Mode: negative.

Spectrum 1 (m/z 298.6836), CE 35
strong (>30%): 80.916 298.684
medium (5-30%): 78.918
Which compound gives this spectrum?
Reads as inorganic or metal-containing ion. Estimated probability 0.80. Eluted at 567 s.

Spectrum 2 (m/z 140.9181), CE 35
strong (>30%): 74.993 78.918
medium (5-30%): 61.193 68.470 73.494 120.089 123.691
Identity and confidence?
Reads as inorganic or metal-containing ion. A better scan would help confirm this. Estimated probability 0.78. Eluted at 564 s.

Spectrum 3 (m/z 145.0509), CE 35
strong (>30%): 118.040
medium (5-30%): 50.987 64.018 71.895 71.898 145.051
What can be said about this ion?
Best ion formula, uncertain: C6H9O4-. Much of the strong signal is not assigned to this ion. Eluted at 577 s.

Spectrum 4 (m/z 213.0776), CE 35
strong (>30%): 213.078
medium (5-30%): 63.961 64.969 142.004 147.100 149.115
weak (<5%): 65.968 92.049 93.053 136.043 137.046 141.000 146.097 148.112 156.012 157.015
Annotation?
Losses from the precursor: C4H8 to 157.015. By mass alone: 157.015 C6H5O5-. No formula scored well. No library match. Eluted at 580 s.

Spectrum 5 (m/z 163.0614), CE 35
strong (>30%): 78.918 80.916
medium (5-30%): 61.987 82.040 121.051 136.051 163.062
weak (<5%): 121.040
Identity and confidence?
Losses from the precursor: C2H2O to 121.051. By mass alone: 121.051 C4H9O4-. No formula scored well. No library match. Eluted at 578 s.

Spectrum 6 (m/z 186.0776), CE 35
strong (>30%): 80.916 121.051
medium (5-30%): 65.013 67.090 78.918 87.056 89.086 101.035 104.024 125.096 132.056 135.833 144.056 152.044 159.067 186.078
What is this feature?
Best ion formula, uncertain: C9H8N5-. This spectrum alone may not be enough to confirm it. Eluted at 566 s.

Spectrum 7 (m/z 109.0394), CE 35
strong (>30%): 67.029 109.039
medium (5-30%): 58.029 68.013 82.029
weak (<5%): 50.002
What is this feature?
Losses from the precursor: HCN to 82.029, C2H2O to 67.029. No formula scored well. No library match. Eluted at 580 s.

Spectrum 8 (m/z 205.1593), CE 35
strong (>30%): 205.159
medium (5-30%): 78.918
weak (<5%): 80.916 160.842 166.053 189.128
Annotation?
Best ion formula, uncertain: C14H21O-. A better scan would help confirm this. Eluted at 578 s.

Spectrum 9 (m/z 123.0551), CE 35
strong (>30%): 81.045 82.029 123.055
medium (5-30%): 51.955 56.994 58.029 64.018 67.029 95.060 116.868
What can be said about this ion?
Losses from the precursor: CO to 95.060, C2H2O to 81.045. No formula scored well. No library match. Eluted at 579 s.

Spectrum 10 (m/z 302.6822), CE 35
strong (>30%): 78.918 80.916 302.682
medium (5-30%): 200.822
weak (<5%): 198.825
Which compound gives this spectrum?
Reads as inorganic or metal-containing ion. Estimated probability 0.80. Eluted at 575 s.

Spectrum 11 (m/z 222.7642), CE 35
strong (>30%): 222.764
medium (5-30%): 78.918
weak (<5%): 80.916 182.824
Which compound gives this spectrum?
Reads as inorganic or metal-containing ion. Estimated probability 0.80. Eluted at 564 s.

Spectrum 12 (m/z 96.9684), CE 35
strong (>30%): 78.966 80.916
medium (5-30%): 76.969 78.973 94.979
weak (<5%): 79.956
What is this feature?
Reads as inorganic or metal-containing ion. Estimated probability 0.80. Eluted at 576 s.

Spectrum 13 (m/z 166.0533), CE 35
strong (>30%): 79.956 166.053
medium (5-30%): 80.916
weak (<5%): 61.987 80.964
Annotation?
Reads as inorganic or metal-containing ion. Estimated probability 0.80. Eluted at 566 s.

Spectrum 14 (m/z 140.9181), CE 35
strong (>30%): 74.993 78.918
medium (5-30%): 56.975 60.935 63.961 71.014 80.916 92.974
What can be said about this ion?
Reads as inorganic or metal-containing ion. A better scan would help confirm this. Estimated probability 0.78. Eluted at 575 s.

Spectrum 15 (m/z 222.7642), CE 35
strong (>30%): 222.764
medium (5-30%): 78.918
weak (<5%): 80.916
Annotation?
Reads as inorganic or metal-containing ion. Estimated probability 0.80. Eluted at 575 s.

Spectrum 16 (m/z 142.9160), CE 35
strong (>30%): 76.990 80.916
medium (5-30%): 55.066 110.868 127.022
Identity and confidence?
Reads as inorganic or metal-containing ion. A better scan would help confirm this. Estimated probability 0.77. Eluted at 575 s.

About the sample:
Mass spectrometer: Q Exactive
Dose: 90 nM
Latitude and longitude as deposited: 48.15 N, 123.01 W
Setting: Puget Sound seawater, 8 m depth, summer
Treatment: 13C7,15N-labelled homarine
Time: 6 hours
Material: marine particulate matter on filter
Method: HILIC negative mode DDA
Title: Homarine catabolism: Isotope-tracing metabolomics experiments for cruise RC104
